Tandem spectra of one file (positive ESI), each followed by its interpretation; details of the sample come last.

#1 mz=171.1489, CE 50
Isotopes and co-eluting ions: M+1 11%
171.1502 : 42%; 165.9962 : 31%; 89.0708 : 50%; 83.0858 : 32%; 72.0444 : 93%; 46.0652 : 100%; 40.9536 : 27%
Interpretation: [M+H]+ of C9H18N2O, probably 3-Cyclohexyl-1,1-dimethylurea, CN(C)C(=O)NC1CCCCC1. Class: Organic carbonic acids and derivatives. Confidence 0.89. tR 7.4 min.
Possible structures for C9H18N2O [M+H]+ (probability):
89% 3-Cyclohexyl-1,1-dimethylurea, CN(C)C(=O)NC1CCCCC1
11% none of these
Fragment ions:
m/z 171.1502 C9H19N2O+ (precursor)
m/z 89.0708 C3H9N2O+ (loss of C6H10)
m/z 83.0858 C6H11+ from *C1CCCCC1
m/z 72.0444 C3H6NO+ (loss of C6H13N)
m/z 46.0652 C2H8N+ (loss of C7H11NO)

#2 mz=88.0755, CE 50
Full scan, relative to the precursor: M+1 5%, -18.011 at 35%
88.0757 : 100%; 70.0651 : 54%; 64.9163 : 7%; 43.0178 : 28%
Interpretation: Likely formula C4H9NO ([M+H]+, ion C4H10NO+). Confidence 0.80. tR 7.3 min.
Possible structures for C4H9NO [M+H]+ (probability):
15% 3-aminobut-3-en-2-ol, C=C(N)C(C)O
6% 2-(1-Aziridinyl)ethanol, OCCN1CC1
4% (1-methylaziridin-2-yl)methanol, CN1CC1CO
75% none of these
Fragment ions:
m/z 88.0757 C4H10NO+ (precursor)
m/z 70.0651 C4H8N+ (loss of H2O)
m/z 43.0178 C2H3O+ (loss of C2H7N)

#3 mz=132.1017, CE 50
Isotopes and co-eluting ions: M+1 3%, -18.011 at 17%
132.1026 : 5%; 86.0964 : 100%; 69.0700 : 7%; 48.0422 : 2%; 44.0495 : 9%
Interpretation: Likely Leucine, CC(C)CC(N)C(=O)O or a close isomer (C6H13NO2, [M+H]+). Class: Carboxylic acids and derivatives. Confidence 0.82. tR 7.4 min.
Possible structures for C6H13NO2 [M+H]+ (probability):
82% Leucine, CC(C)CC(N)C(=O)O
18% none of these
Fragment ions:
m/z 132.1026 C6H14NO2+ (precursor)
m/z 86.0964 C5H12N+ (loss of CH2O2)
m/z 69.0700 C5H9+ (loss of CH5NO2)
m/z 44.0495 C2H6N+ (loss of C4H8O2)

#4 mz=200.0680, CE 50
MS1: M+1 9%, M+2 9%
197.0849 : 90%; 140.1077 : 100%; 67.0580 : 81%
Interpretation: The ion is C7H15KNO3+. This ion alone may not settle the call. tR 7.4 min.

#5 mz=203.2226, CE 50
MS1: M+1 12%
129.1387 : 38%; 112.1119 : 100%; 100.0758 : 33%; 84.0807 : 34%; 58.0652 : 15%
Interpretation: C10H26N4, seen as [M+H]+; assigned to Spermine, NCCCNCCCCNCCCN. tR 7.3 min.

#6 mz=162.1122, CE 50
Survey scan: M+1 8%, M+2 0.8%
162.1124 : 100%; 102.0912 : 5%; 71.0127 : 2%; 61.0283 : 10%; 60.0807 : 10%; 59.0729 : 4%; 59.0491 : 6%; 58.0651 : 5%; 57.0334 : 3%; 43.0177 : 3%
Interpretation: Tentatively (2-hydroxy-3-methoxy-3-oxopropyl)-trimethylazanium, COC(=O)C(O)C[N+](C)(C)C (C7H16NO3, [M]+). Confidence 0.56. tR 7.4 min.
Possible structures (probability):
56% (2-hydroxy-3-methoxy-3-oxopropyl)-trimethylazanium, COC(=O)C(O)C[N+](C)(C)C as [M]+
19% (2-carboxy-2-methoxyethyl)-trimethylazanium, COC(C[N+](C)(C)C)C(=O)[O-] as [M]+
5% Carnitine, C[N+](C)(C)CC(O)CC(=O)O as [M]+
20% none of these
Fragment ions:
m/z 162.1124 C7H16NO3+ (precursor)
m/z 102.0912 C5H12NO+ (loss of C2H4O2)
m/z 71.0127 C3H3O2+ (loss of C4H13NO)
m/z 61.0283 C2H5O2+ (loss of C5H11NO)
m/z 60.0807 C3H10N+ (loss of C4H6O3)
m/z 59.0491 C3H7O+ (loss of C4H9NO2)
m/z 58.0651 C3H8N+ (loss of C4H8O3)
m/z 57.0334 C3H5O+ (loss of C4H11NO2)
m/z 43.0177 C2H3O+ (loss of C5H13NO2)

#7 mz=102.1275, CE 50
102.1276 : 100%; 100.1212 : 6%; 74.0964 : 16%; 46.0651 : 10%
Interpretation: Likely formula C6H15N ([M+H]+, ion C6H16N+). Class: Organonitrogen compounds. Confidence 0.84. tR 7.4 min.
Possible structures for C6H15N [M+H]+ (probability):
48% Triethylamine, CCN(CC)CC
9% hexylamine, CCCCCCN
43% none of these
Fragment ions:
m/z 74.0964 C4H12N+ (loss of C2H4)
m/z 46.0651 C2H8N+ (loss of C4H8)

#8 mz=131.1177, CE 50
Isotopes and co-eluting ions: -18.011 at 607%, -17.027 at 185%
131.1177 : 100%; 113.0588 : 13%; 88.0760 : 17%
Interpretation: Likely formula C6H14N2O ([M+H]+, ion C6H15N2O+). This scan alone may not settle the call. Confidence 0.82. tR 7.3 min.
Possible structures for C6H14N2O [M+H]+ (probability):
23% 1-Piperazineethanol, OCCN1CCNCC1
77% none of these
Fragment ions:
m/z 131.1177 C6H15N2O+ (precursor)
m/z 88.0760 C4H10NO+ (loss of C2H5N)

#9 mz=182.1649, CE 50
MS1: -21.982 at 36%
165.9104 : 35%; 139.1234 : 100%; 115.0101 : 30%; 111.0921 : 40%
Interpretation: Likely formula C10H19N3 ([M+H]+, ion C10H20N3+). Confidence 0.87. tR 7.4 min.
Fragment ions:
m/z 139.1234 C8H15N2+ (loss of C2H5N)
m/z 111.0921 C6H11N2+ (loss of C4H9N)

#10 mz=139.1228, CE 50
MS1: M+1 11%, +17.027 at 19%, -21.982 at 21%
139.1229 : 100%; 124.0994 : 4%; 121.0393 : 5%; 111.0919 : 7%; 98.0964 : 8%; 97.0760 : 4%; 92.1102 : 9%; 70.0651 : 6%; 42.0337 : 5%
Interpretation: The ion is C8H15N2+. Confidence 1.00. tR 7.3 min.
Fragment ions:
m/z 139.1229 C8H15N2+ (precursor)
m/z 111.0919 C6H11N2+ (loss of C2H4)
m/z 98.0964 C6H12N+ (loss of C2H3N)
m/z 97.0760 C5H9N2+ (loss of C3H6)
m/z 70.0651 C4H8N+ (loss of C4H7N)
m/z 42.0337 C2H4N+ (loss of C6H11N)

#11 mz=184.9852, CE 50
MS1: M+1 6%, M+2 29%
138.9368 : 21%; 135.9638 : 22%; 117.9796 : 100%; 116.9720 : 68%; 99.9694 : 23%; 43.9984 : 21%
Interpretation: Likely inorganic or metal-containing ion. Confidence 0.65. tR 7.3 min.

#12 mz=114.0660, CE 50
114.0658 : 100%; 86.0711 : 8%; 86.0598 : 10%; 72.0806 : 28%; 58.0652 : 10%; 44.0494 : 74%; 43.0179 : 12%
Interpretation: [M+H]+ of C4H7N3O, probably Creatinine, CN1CC(=O)NC1=N. Class: Carboxylic acids and derivatives. Confidence 0.87. tR 7.4 min.
Possible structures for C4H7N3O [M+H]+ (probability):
87% Creatinine, CN1CC(=O)NC1=N
13% none of these
Fragment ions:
m/z 114.0658 C4H8N3O+ (precursor)
m/z 86.0711 C3H8N3+ (loss of CO)
m/z 58.0652 C3H8N+ (loss of CN2O)
m/z 44.0494 C2H6N+ (loss of C2H2N2O)
m/z 43.0179 C2H3O+ (loss of C2H5N3)

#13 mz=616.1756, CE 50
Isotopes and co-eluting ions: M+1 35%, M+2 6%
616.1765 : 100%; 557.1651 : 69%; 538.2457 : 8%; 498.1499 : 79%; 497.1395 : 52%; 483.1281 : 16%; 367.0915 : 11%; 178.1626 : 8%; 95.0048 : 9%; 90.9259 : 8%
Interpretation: Candidate ion formulas, none certain: C28H30N3O13+ (score 0.27, explains 73%). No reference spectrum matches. tR 7.3 min.

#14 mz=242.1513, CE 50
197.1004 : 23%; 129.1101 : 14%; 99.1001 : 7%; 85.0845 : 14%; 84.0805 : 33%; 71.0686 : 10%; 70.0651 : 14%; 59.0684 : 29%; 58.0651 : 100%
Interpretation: Fragments with one fitting formula: 84.0805 C5H10N+, 70.0651 C4H8N+, 58.0651 C3H8N+. Formula: undetermined. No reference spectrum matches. The spectrum may be mixed. tR 7.4 min.

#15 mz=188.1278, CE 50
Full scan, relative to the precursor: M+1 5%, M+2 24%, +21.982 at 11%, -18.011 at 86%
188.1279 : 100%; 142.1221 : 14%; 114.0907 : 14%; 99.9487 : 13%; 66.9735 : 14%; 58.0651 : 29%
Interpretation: Likely formula C9H17NO3 ([M+H]+, ion C9H18NO3+). Class: Carboxylic acids and derivatives. Confidence 0.78. tR 7.3 min.
Possible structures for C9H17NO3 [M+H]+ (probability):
16% 3-methyl-2-morpholin-4-ylbutanoic acid, CC(C)C(C(=O)O)N1CCOCC1
84% none of these
Fragment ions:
m/z 188.1279 C9H18NO3+ (precursor)
m/z 142.1221 C8H16NO+ (loss of CH2O2)
m/z 114.0907 C6H12NO+ (loss of C3H6O2)
m/z 58.0651 C3H8N+ (loss of C6H10O3)

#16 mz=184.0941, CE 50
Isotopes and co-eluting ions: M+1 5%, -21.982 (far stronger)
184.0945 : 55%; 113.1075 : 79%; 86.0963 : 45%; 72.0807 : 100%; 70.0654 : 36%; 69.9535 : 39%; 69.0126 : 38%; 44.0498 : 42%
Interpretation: Likely formula C7H15NO3 ([M+Na]+, ion C7H15NNaO3+). This scan alone may not settle the call. Confidence 0.73. tR 7.4 min.
Fragment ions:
m/z 184.0945 C7H15NNaO3+ (precursor)
m/z 86.0963 C5H12N+ (loss of C2H3NaO3)
m/z 72.0807 C4H10N+ (loss of C3H5NaO3)
m/z 70.0654 C4H8N+ (loss of C3H7NaO3)
m/z 44.0498 C2H6N+ (loss of C5H9NaO3)

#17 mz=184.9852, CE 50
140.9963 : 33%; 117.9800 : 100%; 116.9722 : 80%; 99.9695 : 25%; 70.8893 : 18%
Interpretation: Likely inorganic or metal-containing ion. Confidence 0.65. tR 7.4 min.

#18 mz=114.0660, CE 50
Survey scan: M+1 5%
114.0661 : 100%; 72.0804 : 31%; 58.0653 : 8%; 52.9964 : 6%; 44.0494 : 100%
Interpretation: Likely formula C4H7N3O ([M+H]+, ion C4H8N3O+). Confidence 0.83. tR 7.3 min.
Possible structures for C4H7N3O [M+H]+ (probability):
37% Creatinine, CN1CC(=O)NC1=N
63% none of these
Fragment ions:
m/z 114.0661 C4H8N3O+ (precursor)
m/z 58.0653 C3H8N+ (loss of CN2O)
m/z 44.0494 C2H6N+ (loss of C2H2N2O)

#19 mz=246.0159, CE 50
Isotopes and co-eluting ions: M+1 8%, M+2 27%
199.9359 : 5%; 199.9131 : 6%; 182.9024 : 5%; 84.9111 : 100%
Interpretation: Likely inorganic or metal-containing ion. Confidence 0.65. tR 7.3 min.

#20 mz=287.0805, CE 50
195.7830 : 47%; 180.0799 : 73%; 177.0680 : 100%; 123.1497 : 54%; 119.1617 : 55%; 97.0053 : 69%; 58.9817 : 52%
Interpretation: Tentative composition C9H21O6P2+. This scan alone may not settle the call. Some main peaks are unassigned, so the spectrum may be mixed. tR 7.3 min.

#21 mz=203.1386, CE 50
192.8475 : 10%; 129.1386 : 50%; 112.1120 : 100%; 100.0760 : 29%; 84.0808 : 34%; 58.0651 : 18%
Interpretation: Tentatively N-Acetylisoputreanine, CC(=O)NCCCNCCCC(=O)O (C9H18N2O3, [M+H]+). Class: Carboxylic acids and derivatives. Confidence 0.55. The spectrum may be mixed. tR 7.3 min.
Possible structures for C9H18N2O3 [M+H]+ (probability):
55% N-Acetylisoputreanine, CC(=O)NCCCNCCCC(=O)O
45% none of these
Fragment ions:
m/z 129.1386 C7H17N2+ (loss of C2H2O3)
m/z 112.1120 C7H14N+ (loss of C2H5NO3)
m/z 100.0760 C5H10NO+ (loss of C4H9NO2)
m/z 84.0808 C5H10N+ (loss of C4H9NO3)
m/z 58.0651 C3H8N+ (loss of C6H11NO3)

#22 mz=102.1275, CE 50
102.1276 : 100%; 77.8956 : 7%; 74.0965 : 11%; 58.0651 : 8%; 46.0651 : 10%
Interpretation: Likely formula C6H15N ([M+H]+, ion C6H16N+). Class: Organonitrogen compounds. Confidence 0.87. The spectrum may be mixed. tR 7.3 min.
Possible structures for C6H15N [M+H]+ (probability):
41% Triethylamine, CCN(CC)CC
23% hexylamine, CCCCCCN
7% methanidyl(pentan-2-yl)azanium, [CH2-][NH2+]C(C)CCC
29% none of these
Fragment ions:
m/z 102.1276 C6H16N+ (precursor)
m/z 74.0965 C4H12N+ (loss of C2H4)
m/z 58.0651 C3H8N+ (loss of C3H8)
m/z 46.0651 C2H8N+ (loss of C4H8)

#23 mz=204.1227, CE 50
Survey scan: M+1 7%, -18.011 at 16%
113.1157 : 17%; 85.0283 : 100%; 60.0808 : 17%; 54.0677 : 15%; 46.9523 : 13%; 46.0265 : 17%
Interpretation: Tentatively Acetylcarnitine, CC(=O)OC(CC(=O)O)C[N+](C)(C)C (C9H18NO4, [M]+). Confidence 0.61. tR 7.3 min.
Possible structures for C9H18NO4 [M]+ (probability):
61% Acetylcarnitine, CC(=O)OC(CC(=O)O)C[N+](C)(C)C
39% none of these
Fragment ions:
m/z 85.0283 C4H5O2+ (loss of C5H13NO2)
m/z 60.0808 C3H10N+ (loss of C6H8O4)

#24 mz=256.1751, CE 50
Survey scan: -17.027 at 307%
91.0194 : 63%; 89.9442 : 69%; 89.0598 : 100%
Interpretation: The ion is C10H26NO6+. This ion alone may not settle the call. tR 7.3 min.

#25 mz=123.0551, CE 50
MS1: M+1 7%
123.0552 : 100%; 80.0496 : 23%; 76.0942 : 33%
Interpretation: The ion is C6H7N2O+. This scan alone may not settle the call. tR 7.4 min.

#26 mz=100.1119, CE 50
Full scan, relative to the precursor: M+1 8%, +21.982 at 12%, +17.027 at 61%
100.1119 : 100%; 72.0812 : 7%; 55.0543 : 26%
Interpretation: Likely formula C6H13N ([M+H]+, ion C6H14N+). Confidence 0.87. tR 7.4 min.
Fragment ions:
m/z 100.1119 C6H14N+ (precursor)
m/z 72.0812 C4H10N+ (loss of C2H4)
m/z 55.0543 C4H7+ (loss of C2H7N)

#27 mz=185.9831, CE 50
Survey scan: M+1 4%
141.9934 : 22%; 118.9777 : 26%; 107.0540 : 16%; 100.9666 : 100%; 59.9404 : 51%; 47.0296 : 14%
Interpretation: Likely inorganic or metal-containing ion. Confidence 0.80. tR 7.4 min.

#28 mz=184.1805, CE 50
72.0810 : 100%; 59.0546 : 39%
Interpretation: Likely formula C10H21N3 ([M+H]+, ion C10H22N3+). This scan alone may not settle the call. Confidence 0.71. The spectrum may be mixed. tR 7.4 min.
Fragment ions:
m/z 72.0810 C4H10N+ (loss of C6H12N2)

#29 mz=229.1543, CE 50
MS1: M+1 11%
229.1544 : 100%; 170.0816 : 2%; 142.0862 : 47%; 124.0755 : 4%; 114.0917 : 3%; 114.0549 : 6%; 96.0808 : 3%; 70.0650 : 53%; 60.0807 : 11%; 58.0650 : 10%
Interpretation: Tentatively Tmap, CC(C(=O)N1CCCC1C(=O)[O-])[N+](C)(C)C (C11H21N2O3, [M]+). Class: Carboxylic acids and derivatives. Confidence 0.70. tR 7.4 min.
Possible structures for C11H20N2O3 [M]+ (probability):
70% Tmap, CC(C(=O)N1CCCC1C(=O)[O-])[N+](C)(C)C
30% none of these
Fragment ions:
m/z 229.1544 C11H21N2O3+ (precursor)
m/z 170.0816 C8H12NO3+ (loss of C3H9N)
m/z 142.0862 C7H12NO2+ (loss of C4H9NO)
m/z 124.0755 C7H10NO+ (loss of C4H11NO2)
m/z 114.0917 C6H12NO+ (loss of C5H9NO2)
m/z 114.0549 C5H8NO2+ (loss of C6H13NO)
m/z 96.0808 C6H10N+ (loss of C5H11NO3)
m/z 70.0650 C4H8N+ (loss of C7H13NO3)
m/z 60.0807 C3H10N+ (loss of C8H11NO3)
m/z 58.0650 C3H8N+ (loss of C8H13NO3)

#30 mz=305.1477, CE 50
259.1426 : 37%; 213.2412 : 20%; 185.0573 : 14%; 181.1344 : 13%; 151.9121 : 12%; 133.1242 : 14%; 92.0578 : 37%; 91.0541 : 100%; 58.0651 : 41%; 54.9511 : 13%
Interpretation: Neutral losses: CH2O2 to 259.1426. Fragments with one fitting formula: 91.0541 C7H7+, 58.0651 C3H8N+. Formula: undetermined. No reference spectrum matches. The spectrum may be mixed. tR 7.3 min.

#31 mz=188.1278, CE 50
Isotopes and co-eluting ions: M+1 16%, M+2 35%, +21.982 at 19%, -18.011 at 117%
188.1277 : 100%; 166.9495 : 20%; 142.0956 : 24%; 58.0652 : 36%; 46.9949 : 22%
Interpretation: Tentative composition C9H18NO3+. tR 7.4 min.

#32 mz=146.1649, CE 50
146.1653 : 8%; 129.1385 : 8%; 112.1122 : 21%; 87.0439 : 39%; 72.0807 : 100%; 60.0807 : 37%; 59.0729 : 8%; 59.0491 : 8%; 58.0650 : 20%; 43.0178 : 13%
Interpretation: [M+H]+ of C7H19N3, probably spermidine, NCCCCNCCCN. Class: Organonitrogen compounds. Confidence 0.73. The spectrum may be mixed. tR 7.3 min.
Possible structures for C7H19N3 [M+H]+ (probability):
73% spermidine, NCCCCNCCCN
27% none of these
Fragment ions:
m/z 146.1653 C7H20N3+ (precursor)
m/z 129.1385 C7H17N2+ (loss of NH3)
m/z 72.0807 C4H10N+ from *CCCCN
m/z 60.0807 C3H10N+ (loss of C4H10N2)
m/z 58.0650 C3H8N+ (loss of C4H12N2)

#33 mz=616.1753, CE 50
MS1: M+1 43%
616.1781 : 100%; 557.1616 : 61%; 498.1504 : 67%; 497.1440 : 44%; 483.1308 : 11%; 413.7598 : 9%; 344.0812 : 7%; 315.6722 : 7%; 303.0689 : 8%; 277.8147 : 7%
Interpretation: Candidate ion formulas, none certain: C35H29F3NO4S+ (score 0.25, explains 72%). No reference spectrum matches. tR 7.4 min.

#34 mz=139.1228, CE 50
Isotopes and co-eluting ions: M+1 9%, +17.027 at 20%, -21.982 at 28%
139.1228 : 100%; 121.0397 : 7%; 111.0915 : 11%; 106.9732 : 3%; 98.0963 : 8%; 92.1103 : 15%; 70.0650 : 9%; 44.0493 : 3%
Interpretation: The ion is C8H15N2+. Confidence 0.99. tR 7.4 min.
Fragment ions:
m/z 139.1228 C8H15N2+ (precursor)
m/z 111.0915 C6H11N2+ (loss of C2H4)
m/z 98.0963 C6H12N+ (loss of C2H3N)
m/z 70.0650 C4H8N+ (loss of C4H7N)
m/z 44.0493 C2H6N+ (loss of C6H9N)

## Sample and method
Species: Homo sapiens (uninfected)
MS platform: Thermo Orbitrap Exploris 240
Dose: 41 µM
Material: red blood cells
Health: uninfected
Time: 12 h
This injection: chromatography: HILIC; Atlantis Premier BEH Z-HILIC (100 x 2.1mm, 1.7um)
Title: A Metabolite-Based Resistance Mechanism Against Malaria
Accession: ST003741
